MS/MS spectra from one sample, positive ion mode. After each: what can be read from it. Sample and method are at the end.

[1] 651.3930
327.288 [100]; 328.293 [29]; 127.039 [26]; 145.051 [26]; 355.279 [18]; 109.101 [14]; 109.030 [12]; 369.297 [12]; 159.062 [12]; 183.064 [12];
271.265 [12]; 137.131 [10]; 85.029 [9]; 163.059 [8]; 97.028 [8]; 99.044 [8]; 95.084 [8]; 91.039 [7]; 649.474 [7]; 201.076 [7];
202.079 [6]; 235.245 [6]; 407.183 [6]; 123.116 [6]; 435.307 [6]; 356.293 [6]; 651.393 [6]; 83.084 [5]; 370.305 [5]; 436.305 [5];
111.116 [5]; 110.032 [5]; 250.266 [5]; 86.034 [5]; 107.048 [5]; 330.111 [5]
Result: Best ion formula, uncertain: C32H59O13+. Confidence 0.59. It comes off at 6.7 min.
Annotated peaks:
m/z 651.393 C32H59O13+ (precursor)
m/z 369.297 C22H41O4+
m/z 327.288 C20H39O3+
m/z 271.265 C17H35O2+
m/z 235.245 C17H31+
m/z 201.076 C9H13O5+
m/z 183.064 C9H11O4+
m/z 163.059 C6H11O5+
m/z 145.051 C6H9O4+
m/z 137.131 C10H17+
m/z 127.039 C6H7O3+
m/z 123.116 C9H15+
m/z 111.116 C8H15+
m/z 109.101 C8H13+
m/z 109.030 C6H5O2+
m/z 107.048 C7H7O+
m/z 99.044 C5H7O2+
m/z 97.028 C5H5O2+
m/z 95.084 C7H11+
m/z 91.039 C3H7O3+
m/z 85.029 C4H5O2+
m/z 83.084 C6H11+
Ranked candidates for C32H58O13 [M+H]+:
CCOC(=O)CCCCCCCC=CCCCCCCC(C)OC1OC(CO)C(O)C(O)C1OC1OC(CO)C(O)C(O)C1O (0.20)
CCCCCCCCCC(=O)OCC1OC(OC2OC(COC(=O)CCCCCCCCC)C(O)C(O)C2O)C(O)C(O)C1O (0.10)
CC(CCCCCCC=CCCCCCCCCCC(=O)O)OC1OC(CO)C(O)C(O)C1OC1OC(CO)C(O)C(O)C1O (0.09)
6-0-acetyl2-0-octadecanoy 1-alpha ,alpha-trehalose, CCCCCCCCCCCCCCCCCC(=O)OC1C(OC2OC(CO)C(O)C(O)C2O)OC(COC(C)=O)C(O)C1O (0.05)
other (0.56)

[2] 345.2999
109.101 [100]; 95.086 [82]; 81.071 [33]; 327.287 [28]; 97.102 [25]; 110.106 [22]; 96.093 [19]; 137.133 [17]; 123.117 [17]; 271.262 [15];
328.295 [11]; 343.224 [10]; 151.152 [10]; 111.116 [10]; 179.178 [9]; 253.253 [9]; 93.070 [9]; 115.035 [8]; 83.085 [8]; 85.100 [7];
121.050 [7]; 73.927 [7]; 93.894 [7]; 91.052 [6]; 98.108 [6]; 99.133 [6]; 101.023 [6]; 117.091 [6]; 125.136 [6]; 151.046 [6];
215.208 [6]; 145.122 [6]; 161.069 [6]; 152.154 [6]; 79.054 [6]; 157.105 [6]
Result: Ion C20H41O4+, likely [M+H]+ of C20H40O4; structure open. Confidence 0.94. It comes off at 6.9 min.
Annotated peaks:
m/z 327.287 C20H39O3+ (H2O lost)
m/z 271.262 C17H35O2+ (C3H6O2 lost)
m/z 253.253 C17H33O+ (C3H8O3 lost)
m/z 179.178 C13H23+
m/z 145.122 C8H17O2+
m/z 137.133 C10H17+
m/z 123.117 C9H15+
m/z 121.050 C4H9O4+
m/z 117.091 C6H13O2+
m/z 111.116 C8H15+
m/z 109.101 C8H13+
m/z 101.023 C4H5O3+
m/z 97.102 C7H13+
m/z 95.086 C7H11+
m/z 93.070 C7H9+
m/z 91.052 C7H7+
m/z 85.100 C6H13+
m/z 83.085 C6H11+
m/z 81.071 C6H9+
m/z 79.054 C6H7+

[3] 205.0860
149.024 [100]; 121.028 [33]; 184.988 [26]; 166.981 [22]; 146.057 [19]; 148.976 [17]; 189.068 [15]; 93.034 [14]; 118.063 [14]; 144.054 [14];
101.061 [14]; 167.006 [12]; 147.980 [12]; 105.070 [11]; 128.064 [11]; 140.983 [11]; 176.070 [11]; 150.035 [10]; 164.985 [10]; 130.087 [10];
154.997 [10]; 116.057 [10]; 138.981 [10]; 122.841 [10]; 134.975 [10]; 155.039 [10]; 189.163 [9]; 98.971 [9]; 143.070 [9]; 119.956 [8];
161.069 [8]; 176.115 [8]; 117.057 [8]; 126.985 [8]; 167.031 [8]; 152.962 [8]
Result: Best ion formula, uncertain: C12H13O3+. Some main peaks are unassigned, so the spectrum may be mixed. It comes off at 7.2 min.

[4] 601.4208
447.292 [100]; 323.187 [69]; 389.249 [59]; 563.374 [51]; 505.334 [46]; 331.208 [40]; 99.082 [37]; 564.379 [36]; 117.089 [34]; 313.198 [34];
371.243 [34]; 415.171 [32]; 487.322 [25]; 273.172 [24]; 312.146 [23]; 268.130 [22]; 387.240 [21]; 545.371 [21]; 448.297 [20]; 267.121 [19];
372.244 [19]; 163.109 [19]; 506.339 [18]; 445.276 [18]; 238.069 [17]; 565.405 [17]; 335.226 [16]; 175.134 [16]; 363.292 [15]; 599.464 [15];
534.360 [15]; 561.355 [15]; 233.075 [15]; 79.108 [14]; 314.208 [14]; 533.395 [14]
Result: Precursor loses 2 H2O to 565.405. It comes off at 8.3 min.

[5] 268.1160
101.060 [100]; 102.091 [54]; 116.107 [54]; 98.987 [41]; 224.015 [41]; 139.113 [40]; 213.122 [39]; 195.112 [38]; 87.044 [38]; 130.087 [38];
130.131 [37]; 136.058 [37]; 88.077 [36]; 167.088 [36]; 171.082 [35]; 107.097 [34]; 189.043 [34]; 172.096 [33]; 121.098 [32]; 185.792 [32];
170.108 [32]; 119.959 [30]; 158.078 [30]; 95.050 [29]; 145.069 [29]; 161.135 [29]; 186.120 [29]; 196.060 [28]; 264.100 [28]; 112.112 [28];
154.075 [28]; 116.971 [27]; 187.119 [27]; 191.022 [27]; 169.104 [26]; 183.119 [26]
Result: By mass alone: 112.112 C7H14N+, 88.077 C4H10NO+, 87.044 C4H7O2+. It comes off at 8.3 min.

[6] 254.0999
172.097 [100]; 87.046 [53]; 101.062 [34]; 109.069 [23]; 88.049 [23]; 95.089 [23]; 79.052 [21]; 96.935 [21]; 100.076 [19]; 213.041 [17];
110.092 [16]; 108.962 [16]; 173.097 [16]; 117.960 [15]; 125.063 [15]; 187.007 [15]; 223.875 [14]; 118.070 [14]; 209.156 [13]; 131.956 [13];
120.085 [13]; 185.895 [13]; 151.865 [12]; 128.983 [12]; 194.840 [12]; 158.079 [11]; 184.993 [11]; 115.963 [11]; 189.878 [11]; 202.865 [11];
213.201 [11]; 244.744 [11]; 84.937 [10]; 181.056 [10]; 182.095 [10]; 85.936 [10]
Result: By mass alone: 87.046 C4H7O2+. It comes off at 8.5 min.

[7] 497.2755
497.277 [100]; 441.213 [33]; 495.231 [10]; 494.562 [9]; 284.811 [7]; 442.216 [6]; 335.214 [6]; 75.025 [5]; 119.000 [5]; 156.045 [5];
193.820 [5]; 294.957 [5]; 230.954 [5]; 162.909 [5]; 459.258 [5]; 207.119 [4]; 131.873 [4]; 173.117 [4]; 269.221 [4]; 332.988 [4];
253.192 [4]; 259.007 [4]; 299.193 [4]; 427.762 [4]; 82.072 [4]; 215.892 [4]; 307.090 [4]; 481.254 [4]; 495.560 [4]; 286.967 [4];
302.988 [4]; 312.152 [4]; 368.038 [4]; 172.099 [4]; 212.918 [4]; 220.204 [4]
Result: The ion is C28H43NaO4P+. Another ion of the same compound would help confirm this. It comes off at 8.7 min.

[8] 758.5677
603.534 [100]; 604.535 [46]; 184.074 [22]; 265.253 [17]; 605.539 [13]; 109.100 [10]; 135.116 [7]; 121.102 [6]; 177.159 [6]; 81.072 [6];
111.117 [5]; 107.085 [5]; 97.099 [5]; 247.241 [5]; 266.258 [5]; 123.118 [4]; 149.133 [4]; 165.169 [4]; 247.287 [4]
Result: Best ion formula, uncertain: C42H81NO8P+. Confidence 0.82. It comes off at 9.1 min.
Annotated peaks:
m/z 265.253 C18H33O+
m/z 247.241 C18H31+
m/z 149.133 C11H17+
m/z 135.116 C10H15+
m/z 123.118 C9H15+
m/z 121.102 C9H13+
m/z 111.117 C8H15+
m/z 109.100 C8H13+
m/z 107.085 C8H11+
m/z 81.072 C6H9+

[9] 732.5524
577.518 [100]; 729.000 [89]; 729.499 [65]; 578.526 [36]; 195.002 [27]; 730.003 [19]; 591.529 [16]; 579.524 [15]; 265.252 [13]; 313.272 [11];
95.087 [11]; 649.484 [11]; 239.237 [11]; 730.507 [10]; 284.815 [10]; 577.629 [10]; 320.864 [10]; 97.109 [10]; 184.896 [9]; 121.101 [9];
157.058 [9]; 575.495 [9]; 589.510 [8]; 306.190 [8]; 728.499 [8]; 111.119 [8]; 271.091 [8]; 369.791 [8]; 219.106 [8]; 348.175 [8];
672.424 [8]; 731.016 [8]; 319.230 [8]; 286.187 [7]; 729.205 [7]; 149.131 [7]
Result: The ion is C40H79NO8P+. It comes off at 9.2 min.

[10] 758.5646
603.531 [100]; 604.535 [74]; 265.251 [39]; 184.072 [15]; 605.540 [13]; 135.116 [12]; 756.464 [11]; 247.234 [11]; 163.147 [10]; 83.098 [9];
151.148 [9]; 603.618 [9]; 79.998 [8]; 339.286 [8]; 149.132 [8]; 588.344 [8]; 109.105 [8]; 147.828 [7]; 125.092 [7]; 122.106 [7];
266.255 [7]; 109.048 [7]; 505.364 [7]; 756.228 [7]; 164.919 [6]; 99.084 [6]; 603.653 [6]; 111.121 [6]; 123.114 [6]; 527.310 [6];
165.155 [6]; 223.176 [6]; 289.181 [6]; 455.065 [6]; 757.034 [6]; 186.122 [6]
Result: Ion C42H81NO8P+, likely [M+H]+ of C42H80NO8P; structure open. Confidence 0.79. It comes off at 9.5 min.
Annotated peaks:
m/z 505.364 C27H54O6P+
m/z 339.286 C21H39O3+
m/z 289.181 C18H25O3+
m/z 265.251 C18H33O+
m/z 184.072 C5H15NO4P+
m/z 163.147 C12H19+
m/z 151.148 C11H19+
m/z 149.132 C11H17+
m/z 135.116 C10H15+
Ranked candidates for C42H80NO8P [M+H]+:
CCCCCCCCC=CCCCCCCCC(=O)OCC(COP(=O)(O)OCCNC)OC(=O)CCCCCCCC=CCCCCCCCC (0.14)
CCCCCCCCC=CCCCCCCCC(=O)OCC(COP(=O)(O)OCCCN)OC(=O)CCCCCCCC=CCCCCCCCC (0.03)
other (0.83)

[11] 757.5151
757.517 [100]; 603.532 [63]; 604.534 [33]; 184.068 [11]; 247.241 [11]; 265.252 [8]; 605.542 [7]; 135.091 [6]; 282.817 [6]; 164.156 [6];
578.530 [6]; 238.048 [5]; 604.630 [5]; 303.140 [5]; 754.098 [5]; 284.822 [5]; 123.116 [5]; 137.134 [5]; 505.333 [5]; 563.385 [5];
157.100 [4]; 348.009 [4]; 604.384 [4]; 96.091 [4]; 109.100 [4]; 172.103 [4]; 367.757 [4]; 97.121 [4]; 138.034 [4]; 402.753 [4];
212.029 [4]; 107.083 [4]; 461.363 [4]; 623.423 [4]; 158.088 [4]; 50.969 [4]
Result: By mass alone: 137.134 C10H17+. It comes off at 9.5 min.

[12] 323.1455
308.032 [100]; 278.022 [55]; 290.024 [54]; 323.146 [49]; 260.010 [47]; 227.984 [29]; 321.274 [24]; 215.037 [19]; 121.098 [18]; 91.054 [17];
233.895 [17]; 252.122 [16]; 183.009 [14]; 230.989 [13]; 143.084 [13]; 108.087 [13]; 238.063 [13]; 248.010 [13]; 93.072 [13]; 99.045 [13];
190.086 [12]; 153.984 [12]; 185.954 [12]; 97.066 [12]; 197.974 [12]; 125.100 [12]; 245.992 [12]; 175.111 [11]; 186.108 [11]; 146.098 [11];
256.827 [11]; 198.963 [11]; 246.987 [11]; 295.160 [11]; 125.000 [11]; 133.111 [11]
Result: Precursor loses C6H12O6 to 143.084. By mass alone: 93.072 C7H9+. It comes off at 9.5 min.

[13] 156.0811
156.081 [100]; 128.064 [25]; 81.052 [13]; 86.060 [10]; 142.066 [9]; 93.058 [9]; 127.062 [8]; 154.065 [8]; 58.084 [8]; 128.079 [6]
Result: Ion C11H10N+, likely [M+H]+ of C11H9N; structure open. It comes off at 9.6 min.

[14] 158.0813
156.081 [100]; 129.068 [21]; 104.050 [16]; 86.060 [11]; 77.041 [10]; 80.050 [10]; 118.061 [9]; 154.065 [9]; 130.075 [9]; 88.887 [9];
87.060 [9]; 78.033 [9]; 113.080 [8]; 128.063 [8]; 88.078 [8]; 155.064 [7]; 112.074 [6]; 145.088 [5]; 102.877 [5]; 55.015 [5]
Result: Best ion formula, uncertain: C7H12NO3+. This scan alone may not settle the call. Some main peaks are unassigned, so the spectrum may be mixed. It comes off at 13.1 min.

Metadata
Source given for the study: environmental samples
Mass spectrometer: maXis
Preparation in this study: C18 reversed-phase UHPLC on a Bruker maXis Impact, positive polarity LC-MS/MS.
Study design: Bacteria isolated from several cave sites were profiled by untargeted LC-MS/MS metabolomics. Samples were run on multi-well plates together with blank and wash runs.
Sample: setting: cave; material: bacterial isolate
Study: Cave Bacteria Metabolic Profiling
